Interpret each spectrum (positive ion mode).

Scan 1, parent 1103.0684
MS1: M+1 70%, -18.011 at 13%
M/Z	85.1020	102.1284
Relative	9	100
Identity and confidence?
By mass alone: 102.1284 C6H16N+, 85.1020 C6H13+. No formula scored well. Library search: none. Retention 734 s. Collision energy 40.

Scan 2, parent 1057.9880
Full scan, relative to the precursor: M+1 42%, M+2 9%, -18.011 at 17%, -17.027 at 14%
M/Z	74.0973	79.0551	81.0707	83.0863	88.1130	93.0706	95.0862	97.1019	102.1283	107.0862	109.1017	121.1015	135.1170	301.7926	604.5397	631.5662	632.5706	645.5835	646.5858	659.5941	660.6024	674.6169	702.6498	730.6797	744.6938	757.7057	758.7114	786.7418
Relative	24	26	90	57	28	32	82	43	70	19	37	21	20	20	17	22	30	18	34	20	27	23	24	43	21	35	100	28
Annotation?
Tentative composition C67H129N2O6+. Another ion of the same compound would help confirm this. Retention 731 s. Collision energy 40.

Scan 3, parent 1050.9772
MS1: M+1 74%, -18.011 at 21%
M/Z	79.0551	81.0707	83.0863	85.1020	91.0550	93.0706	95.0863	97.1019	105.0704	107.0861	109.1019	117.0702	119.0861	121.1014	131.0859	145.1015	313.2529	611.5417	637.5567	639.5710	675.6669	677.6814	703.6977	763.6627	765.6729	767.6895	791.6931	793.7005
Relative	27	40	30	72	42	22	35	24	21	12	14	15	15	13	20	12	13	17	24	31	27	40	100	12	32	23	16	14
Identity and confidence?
Ion formula C69H128NO5+; adduct and structure open. This scan alone may not settle the call. Retention 731 s. Collision energy 40.

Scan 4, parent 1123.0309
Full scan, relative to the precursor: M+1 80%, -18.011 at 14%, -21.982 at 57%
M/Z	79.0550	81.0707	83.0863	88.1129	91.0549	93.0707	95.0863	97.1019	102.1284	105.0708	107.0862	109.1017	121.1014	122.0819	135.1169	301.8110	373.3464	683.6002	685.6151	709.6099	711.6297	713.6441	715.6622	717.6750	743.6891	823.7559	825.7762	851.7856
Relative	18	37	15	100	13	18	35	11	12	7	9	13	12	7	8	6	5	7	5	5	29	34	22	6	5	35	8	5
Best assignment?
Tentative composition C71H137NNaO6+. Another ion of the same compound would help confirm this. Retention 734 s. Collision energy 40.

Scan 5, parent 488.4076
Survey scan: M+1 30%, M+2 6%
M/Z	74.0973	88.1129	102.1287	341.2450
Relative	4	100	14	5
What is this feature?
By mass alone: 102.1287 C6H16N+, 88.1129 C5H14N+. No formula scored well. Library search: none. Retention 750 s. Collision energy 40.

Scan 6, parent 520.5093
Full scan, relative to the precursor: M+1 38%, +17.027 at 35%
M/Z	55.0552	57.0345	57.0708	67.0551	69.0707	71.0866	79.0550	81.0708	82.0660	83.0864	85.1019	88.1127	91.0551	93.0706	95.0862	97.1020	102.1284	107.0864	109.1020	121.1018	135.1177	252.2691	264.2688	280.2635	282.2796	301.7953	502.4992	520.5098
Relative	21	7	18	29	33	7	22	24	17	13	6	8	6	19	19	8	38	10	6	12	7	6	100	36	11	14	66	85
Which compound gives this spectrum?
Ion formula C34H66NO2+; adduct and structure open. Retention 739 s. Collision energy 40.

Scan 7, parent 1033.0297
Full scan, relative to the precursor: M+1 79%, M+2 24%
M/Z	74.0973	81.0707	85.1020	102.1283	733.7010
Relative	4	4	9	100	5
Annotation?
By mass alone: 102.1283 C6H16N+, 85.1020 C6H13+. No formula scored well. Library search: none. Retention 733 s. Collision energy 40.

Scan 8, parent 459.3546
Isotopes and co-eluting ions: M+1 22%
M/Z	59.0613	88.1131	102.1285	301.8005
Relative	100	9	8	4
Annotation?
By mass alone: 102.1285 C6H16N+, 88.1131 C5H14N+. No formula scored well. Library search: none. Retention 746 s. Collision energy 40.

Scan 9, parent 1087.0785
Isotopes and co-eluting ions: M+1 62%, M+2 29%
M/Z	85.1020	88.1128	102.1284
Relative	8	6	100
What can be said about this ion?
By mass alone: 102.1284 C6H16N+, 88.1128 C5H14N+, 85.1020 C6H13+. No formula scored well. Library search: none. Retention 736 s. Collision energy 40.

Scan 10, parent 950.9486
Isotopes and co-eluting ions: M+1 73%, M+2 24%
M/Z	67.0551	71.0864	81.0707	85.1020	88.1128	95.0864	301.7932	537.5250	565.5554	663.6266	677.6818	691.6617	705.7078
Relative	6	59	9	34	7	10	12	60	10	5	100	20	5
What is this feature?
Tentative composition C61H124NO5+. Retention 736 s. Collision energy 40.

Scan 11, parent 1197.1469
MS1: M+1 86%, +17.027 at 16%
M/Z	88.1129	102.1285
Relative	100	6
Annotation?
By mass alone: 102.1285 C6H16N+, 88.1129 C5H14N+. No formula scored well. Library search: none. Retention 740 s. Collision energy 40.

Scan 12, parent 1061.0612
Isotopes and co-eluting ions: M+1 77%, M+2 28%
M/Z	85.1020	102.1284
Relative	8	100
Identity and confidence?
By mass alone: 102.1284 C6H16N+, 85.1020 C6H13+. No formula scored well. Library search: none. Retention 736 s. Collision energy 40.

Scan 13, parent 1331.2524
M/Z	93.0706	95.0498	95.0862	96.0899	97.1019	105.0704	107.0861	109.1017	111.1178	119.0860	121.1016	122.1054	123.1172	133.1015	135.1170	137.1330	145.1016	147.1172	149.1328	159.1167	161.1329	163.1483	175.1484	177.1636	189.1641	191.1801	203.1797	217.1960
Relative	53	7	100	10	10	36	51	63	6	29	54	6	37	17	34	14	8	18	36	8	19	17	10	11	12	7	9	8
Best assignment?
By mass alone: 121.1016 C9H13+, 109.1017 C8H13+, 95.0862 C7H11+. No formula scored well. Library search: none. Retention 736 s. Collision energy 40.

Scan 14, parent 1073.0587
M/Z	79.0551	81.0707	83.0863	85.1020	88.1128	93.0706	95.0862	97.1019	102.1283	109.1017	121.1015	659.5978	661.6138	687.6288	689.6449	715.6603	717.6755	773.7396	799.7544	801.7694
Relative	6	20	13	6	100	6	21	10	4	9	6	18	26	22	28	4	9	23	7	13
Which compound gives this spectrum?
By mass alone: 95.0862 C7H11+, 88.1128 C5H14N+, 81.0707 C6H9+. No formula scored well. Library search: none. The spectrum may be mixed. Retention 736 s. Collision energy 40.

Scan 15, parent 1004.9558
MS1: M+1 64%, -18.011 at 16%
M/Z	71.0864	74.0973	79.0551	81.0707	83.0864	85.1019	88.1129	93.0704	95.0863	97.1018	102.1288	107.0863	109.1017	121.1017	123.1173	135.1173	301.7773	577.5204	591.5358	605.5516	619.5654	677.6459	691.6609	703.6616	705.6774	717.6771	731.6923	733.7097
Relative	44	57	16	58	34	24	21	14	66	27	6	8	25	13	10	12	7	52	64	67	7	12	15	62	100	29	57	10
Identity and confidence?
Ion formula C64H126NO6+; adduct and structure open. Retention 732 s. Collision energy 40.

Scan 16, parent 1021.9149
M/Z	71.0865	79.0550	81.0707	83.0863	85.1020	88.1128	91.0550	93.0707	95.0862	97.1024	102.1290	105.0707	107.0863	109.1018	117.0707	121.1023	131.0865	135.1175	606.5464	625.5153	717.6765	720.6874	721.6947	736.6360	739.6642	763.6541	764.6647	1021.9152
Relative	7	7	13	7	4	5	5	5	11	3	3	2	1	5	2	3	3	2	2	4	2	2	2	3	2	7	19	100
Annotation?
By mass alone: 95.0862 C7H11+, 81.0707 C6H9+, 71.0865 C5H11+. No formula scored well. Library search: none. Retention 730 s. Collision energy 40.

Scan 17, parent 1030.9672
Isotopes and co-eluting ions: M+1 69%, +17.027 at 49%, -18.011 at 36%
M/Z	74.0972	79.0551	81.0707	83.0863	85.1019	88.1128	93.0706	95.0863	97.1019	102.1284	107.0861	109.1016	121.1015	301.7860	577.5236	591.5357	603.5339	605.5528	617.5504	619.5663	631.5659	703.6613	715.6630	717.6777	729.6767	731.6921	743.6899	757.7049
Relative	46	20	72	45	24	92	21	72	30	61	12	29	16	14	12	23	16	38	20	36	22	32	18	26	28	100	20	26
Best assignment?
Tentative composition C66H126NO6+. What was isolated is the M+2 isotope of that ion. Retention 731 s. Collision energy 40.

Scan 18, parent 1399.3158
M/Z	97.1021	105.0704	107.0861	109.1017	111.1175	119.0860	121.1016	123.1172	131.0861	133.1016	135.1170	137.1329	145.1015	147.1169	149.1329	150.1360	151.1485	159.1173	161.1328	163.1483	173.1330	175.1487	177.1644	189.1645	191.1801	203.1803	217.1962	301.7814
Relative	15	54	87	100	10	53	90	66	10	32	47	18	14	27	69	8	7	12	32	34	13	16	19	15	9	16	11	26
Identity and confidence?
By mass alone: 121.1016 C9H13+, 109.1017 C8H13+, 107.0861 C8H11+. No formula scored well. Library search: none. Retention 739 s. Collision energy 40.

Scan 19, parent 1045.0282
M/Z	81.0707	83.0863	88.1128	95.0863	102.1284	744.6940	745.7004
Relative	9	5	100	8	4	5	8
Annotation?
By mass alone: 95.0863 C7H11+, 88.1128 C5H14N+, 81.0707 C6H9+. No formula scored well. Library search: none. The spectrum may be mixed. Retention 732 s. Collision energy 40.

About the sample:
Organism or sample type: Homo sapiens; Rickettsia parkeri
Acquired on: Thermo Q Exactive HF hybrid Orbitrap
This injection: treatment: Rickettsia parkeri infection; time: 4 days; strain: A549; material: A549 cells
Title: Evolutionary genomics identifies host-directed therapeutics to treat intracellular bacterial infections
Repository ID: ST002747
